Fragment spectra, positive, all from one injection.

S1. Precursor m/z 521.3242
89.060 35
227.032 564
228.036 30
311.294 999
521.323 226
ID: No confident formula. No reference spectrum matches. RT = 8.3 min

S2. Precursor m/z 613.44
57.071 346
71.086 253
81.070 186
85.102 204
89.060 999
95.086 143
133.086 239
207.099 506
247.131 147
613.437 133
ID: Low-mass fragments fit 133.086 C6H13O3+, 95.086 C7H11+, 89.060 C4H9O2+, 85.102 C6H13+, 81.070 C6H9+, 71.086 C5H11+, 57.071 C4H9+. Commonly read as 133.086 (polyethylene glycol unit), 89.060 (polyethylene glycol unit), though other structures fit. No confident formula. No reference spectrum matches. RT = 8.4 min

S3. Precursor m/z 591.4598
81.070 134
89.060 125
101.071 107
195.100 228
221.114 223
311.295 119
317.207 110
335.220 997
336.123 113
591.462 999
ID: Low-mass fragments fit 101.071 C4H9N2O+, 89.060 C4H9O2+, 81.070 C6H9+. No confident formula. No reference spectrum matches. RT = 8.7 min

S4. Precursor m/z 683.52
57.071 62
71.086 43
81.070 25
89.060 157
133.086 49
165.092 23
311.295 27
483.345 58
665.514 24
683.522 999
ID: Low-mass fragments fit 165.092 C10H13O2+, 133.086 C6H13O3+, 89.060 C4H9O2+, 81.070 C6H9+, 71.086 C5H11+, 57.071 C4H9+. Commonly read as 133.086 (polyethylene glycol unit), 89.060 (polyethylene glycol unit), though other structures fit. No confident formula. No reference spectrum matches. RT = 10.4 min

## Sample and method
Organism: Euphorbiaceae
Instrument: Q-Exactive Plus
Preparation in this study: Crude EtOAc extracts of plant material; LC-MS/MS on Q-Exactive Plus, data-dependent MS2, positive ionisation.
Material: plant crude extract
Method: Q-Exactive Plus, ddMS2, positive mode
Extract: ethyl acetate
Setting: New Caledonia
Project: New Caledonian Euphorbiaceae part2
